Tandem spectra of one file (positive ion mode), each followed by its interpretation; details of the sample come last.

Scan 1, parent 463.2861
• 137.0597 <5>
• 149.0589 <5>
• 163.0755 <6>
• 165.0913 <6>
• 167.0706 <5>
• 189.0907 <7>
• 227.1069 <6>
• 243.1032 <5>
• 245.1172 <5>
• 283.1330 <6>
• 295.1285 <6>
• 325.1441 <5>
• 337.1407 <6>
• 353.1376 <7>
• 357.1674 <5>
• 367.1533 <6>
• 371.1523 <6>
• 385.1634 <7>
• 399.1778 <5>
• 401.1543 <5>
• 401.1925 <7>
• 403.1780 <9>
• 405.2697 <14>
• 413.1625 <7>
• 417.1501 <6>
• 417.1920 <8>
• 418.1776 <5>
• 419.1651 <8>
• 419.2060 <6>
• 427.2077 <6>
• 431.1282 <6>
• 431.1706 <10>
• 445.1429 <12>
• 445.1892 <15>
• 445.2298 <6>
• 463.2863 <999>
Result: Tentative composition C21H44NaO9+. This ion alone may not settle the call. Retention time: 337 s.

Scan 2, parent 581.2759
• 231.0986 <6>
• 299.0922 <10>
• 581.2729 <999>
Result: Tentative composition C24H46NaO14+. This ion alone may not settle the call. Retention time: 314 s.

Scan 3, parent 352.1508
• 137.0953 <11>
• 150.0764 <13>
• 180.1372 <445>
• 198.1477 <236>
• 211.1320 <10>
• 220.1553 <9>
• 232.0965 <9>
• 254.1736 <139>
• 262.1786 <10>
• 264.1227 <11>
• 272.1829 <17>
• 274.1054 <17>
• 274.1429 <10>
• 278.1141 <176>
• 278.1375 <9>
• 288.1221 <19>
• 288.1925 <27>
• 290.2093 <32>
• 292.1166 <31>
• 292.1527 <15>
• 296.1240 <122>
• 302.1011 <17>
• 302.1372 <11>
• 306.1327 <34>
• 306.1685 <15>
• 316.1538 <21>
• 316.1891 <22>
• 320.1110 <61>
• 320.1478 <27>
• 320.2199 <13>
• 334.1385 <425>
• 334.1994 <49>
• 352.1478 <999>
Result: Neutral losses: H2O to 334.1385, H3PO4 to 254.1736. Tentative formulas, best first: C14H27NO7P+ (59% of fragment height); C19H23NNaO4+ (54% of fragment height). If right, neutral C14H26NO7P, [M+H]+. Assuming C14H27NO7P+: main product ions: 334.1385 C14H25NO6P+, 296.1240 C11H23NO6P+, 278.1141 C11H21NO5P+, 254.1736 C14H24NO3+, 198.1477 C11H20NO2+, 180.1372 C11H18NO+. Retention time: 277 s.

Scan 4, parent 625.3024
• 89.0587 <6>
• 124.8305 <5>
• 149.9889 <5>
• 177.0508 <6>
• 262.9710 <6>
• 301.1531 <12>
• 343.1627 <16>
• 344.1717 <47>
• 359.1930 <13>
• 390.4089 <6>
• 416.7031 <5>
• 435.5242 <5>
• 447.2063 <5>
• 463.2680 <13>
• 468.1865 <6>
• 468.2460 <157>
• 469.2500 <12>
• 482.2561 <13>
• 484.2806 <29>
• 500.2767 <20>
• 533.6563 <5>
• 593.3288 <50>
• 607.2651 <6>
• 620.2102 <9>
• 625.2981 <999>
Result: Tentative composition C33H45N4O6S+. Retention time: 321 s.
Chance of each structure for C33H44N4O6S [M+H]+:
CCC1=C(C)C(Cc2[nH]c(Cc3[nH]c(CC4NC(O)C(C)C4C4CS4)c(C)c3CCC(=O)O)c(CCC(=O)O)c2C)=NC1=O, p=0.34
CCC1=C(C)C(Cc2[nH]c(Cc3[nH]c(CC4NC5OSCC5C4CC)c(C)c3CCC(=O)O)c(CCC(=O)O)c2C)=NC1=O, p=0.05
not listed, p=0.61
Assigned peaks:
625.2981: precursor
593.3288: C33H45N4O6+ loss of S
468.2460: C26H34N3O5+ loss of C7H11NOS
463.2680: C27H35N4O3+ loss of C6H10O3S
344.1717: C19H24N2O4+•
301.1531: C17H21N2O3+

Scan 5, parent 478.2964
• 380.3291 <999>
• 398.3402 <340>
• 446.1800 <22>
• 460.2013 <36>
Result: Tentative formulas, best first: C27H44NO4S+ (77% of fragment height). Retention time: 368 s.

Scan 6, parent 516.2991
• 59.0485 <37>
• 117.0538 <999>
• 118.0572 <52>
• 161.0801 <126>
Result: Ion C22H46NO12+, likely [M+NH4]+ of C22H42O12; structure open. Retention time: 295 s.
Chance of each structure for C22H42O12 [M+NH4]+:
CCOC(=O)CCOCCOCCOCCOCCOCCOCCOCCOCC(=O)OC, p=0.46
not listed, p=0.54
Assigned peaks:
161.0801: C7H13O4+
117.0538: C5H9O3+

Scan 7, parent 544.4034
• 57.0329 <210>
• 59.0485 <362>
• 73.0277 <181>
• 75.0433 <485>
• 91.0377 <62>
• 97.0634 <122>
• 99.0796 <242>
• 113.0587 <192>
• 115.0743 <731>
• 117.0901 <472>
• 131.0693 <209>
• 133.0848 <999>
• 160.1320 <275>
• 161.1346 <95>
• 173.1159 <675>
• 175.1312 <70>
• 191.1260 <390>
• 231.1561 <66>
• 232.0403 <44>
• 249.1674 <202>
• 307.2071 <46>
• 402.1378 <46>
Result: Tentative composition C26H58NO10+. Retention time: 354 s.
Assigned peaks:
249.1674: C12H25O5+
191.1260: C9H19O4+
175.1312: C9H19O3+
173.1159: C9H17O3+
160.1320: C8H18NO2+
133.0848: C6H13O3+
131.0693: C6H11O3+
117.0901: C6H13O2+
115.0743: C6H11O2+
113.0587: C6H9O2+
99.0796: C6H11O+
97.0634: C6H9O+
91.0377: C3H7O3+
75.0433: C3H7O2+
73.0277: C3H5O2+
59.0485: C3H7O+
57.0329: C3H5O+

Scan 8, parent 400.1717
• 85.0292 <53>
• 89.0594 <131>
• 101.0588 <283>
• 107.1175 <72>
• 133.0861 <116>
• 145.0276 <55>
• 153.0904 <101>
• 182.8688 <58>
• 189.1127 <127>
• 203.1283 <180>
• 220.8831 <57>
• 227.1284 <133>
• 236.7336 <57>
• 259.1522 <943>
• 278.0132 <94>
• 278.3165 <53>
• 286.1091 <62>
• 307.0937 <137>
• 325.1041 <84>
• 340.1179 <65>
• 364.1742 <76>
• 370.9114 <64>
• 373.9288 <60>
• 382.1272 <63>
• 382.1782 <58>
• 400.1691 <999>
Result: Neutral losses: C2H8NO4P to 259.1522. Small ions: 153.0904 C9H13O2+, 101.0588 C5H9O2+, 89.0594 C4H9O2+. Retention time: 266 s.

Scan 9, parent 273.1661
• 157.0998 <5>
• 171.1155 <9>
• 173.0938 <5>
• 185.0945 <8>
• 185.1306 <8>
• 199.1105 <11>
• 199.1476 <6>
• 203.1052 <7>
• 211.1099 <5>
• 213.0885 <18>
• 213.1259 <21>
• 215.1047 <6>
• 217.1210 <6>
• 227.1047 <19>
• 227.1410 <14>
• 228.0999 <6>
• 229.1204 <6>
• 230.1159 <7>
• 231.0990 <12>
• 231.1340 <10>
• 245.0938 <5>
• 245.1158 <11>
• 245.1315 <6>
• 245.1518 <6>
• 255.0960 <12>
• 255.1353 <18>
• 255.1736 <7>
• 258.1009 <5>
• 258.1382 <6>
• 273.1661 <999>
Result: The ion is C12H26NaO5+. This ion alone may not settle the call. Retention time: 307 s.

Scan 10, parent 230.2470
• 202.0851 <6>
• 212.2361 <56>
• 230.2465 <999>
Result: Ion C14H32NO+, likely [M+H]+ of C14H31NO; structure open. A better scan would help confirm this. Retention time: 302 s.
Chance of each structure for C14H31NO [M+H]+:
14-aminotetradecan-1-ol, NCCCCCCCCCCCCCCO, p=0.22
12-(dimethylamino)dodecan-6-ol, CCCCCC(O)CCCCCCN(C)C, p=0.07
not listed, p=0.71
Assigned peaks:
230.2465: precursor
212.2361: C14H30N+ loss of H2O

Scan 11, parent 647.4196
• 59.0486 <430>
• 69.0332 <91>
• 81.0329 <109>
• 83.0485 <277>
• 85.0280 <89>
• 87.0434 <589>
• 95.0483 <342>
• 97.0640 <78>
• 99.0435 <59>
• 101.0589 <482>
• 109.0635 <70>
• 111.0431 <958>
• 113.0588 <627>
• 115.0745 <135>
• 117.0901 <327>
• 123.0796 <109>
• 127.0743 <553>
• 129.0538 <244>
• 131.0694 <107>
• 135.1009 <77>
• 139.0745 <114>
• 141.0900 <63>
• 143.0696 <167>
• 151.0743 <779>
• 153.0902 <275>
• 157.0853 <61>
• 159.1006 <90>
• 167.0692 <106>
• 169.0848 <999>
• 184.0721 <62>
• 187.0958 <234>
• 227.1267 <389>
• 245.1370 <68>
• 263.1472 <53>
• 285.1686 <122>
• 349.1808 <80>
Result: Tentative formulas, best first: C30H63O14+ (100% of fragment height). If right, neutral C30H62O14, [M+H]+. Assuming C30H63O14+: fragment formulas: 285.1686 C15H25O5+, 263.1472 C12H23O6+, 245.1370 C12H21O5+, 227.1267 C12H19O4+, 187.0958 C9H15O4+, 169.0848 C9H13O3+, 167.0692 C9H11O3+, 159.1006 C8H15O3+, 157.0853 C8H13O3+, 153.0902 C9H13O2+, 151.0743 C9H11O2+, 143.0696 C7H11O3+, 141.0900 C8H13O2+, 139.0745 C8H11O2+, 135.1009 C6H15O3+, 131.0694 C6H11O3+, 129.0538 C6H9O3+, 127.0743 C7H11O2+, 123.0796 C8H11O+, 117.0901 C6H13O2+, 115.0745 C6H11O2+, 113.0588 C6H9O2+, 111.0431 C6H7O2+, 109.0635 C7H9O+, 101.0589 C5H9O2+, 99.0435 C5H7O2+, 97.0640 C6H9O+, 95.0483 C6H7O+, 87.0434 C4H7O2+, 85.0280 C4H5O2+, 83.0485 C5H7O+, 81.0329 C5H5O+, 69.0332 C4H5O+, 59.0486 C3H7O+. Retention time: 309 s.

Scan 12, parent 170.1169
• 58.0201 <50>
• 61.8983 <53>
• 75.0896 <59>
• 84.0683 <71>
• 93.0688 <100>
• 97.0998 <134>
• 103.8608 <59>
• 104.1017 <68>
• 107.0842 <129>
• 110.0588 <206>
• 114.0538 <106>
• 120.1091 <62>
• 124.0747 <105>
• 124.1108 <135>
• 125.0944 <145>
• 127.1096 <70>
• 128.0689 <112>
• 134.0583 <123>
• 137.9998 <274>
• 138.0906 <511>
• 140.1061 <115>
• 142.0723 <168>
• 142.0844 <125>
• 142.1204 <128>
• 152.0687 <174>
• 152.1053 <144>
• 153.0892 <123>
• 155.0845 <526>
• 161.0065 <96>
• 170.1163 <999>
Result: The ion is C9H16NO2+. Retention time: 294 s.
Assigned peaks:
170.1163: precursor
153.0892: C9H13O2+ loss of NH3
152.1053: C9H14NO+ loss of H2O
142.0844: C7H12NO2+ loss of C2H4
140.1061: C8H14NO+ loss of CH2O
138.0906: C8H12NO+ loss of CH4O
128.0689: C6H10NO2+ loss of C3H6
125.0944: C8H13O+ loss of CH3NO
124.1108: C8H14N+ loss of CH2O2
124.0747: C7H10NO+ loss of C2H6O
114.0538: C5H8NO2+ loss of C4H8
110.0588: C6H8NO+ loss of C3H8O
107.0842: C8H11+ loss of CH5NO2
97.0998: C7H13+ loss of C2H3NO2
93.0688: C7H9+ loss of C2H7NO2

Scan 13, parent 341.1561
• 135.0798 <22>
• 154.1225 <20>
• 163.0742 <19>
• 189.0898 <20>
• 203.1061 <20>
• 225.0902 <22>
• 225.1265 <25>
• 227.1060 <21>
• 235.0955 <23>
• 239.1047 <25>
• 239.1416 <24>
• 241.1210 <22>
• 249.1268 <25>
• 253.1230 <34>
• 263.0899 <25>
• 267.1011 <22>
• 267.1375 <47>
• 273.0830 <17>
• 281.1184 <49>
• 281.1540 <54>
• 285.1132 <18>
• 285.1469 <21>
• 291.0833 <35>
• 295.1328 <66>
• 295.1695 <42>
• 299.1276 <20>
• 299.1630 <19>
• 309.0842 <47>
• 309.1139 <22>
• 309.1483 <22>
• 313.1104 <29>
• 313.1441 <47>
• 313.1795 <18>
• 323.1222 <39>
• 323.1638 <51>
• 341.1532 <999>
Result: Tentative composition C15H26NaO7+. This ion alone may not settle the call. Retention time: 292 s.

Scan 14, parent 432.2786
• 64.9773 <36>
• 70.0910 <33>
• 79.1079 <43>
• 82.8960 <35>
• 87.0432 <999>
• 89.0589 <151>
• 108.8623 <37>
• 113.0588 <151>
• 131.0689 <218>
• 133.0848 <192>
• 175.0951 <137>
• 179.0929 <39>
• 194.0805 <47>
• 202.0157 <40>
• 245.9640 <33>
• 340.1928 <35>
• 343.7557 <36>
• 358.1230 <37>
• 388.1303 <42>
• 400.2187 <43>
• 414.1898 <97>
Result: Tentatively Nonaethylene glycol, OCCOCCOCCOCCOCCOCCOCCOCCOCCO (C18H38O10, [M+NH4]+). Retention time: 247 s.
Chance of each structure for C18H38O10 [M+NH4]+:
Nonaethylene glycol, OCCOCCOCCOCCOCCOCCOCCOCCOCCO, p=0.62
not listed, p=0.38
Assigned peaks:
194.0805: C10H12NO3+
175.0951: C8H15O4+
133.0848: C6H13O3+
131.0689: C6H11O3+
113.0588: C6H9O2+
89.0589: C4H9O2+
87.0432: C4H7O2+

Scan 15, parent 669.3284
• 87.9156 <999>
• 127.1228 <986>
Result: Tentative composition C28H54NaO16+. This ion alone may not settle the call. Retention time: 327 s.

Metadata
Source given for the study: environmental samples
Acquired on: LTQ Orbitrap Elite
Material: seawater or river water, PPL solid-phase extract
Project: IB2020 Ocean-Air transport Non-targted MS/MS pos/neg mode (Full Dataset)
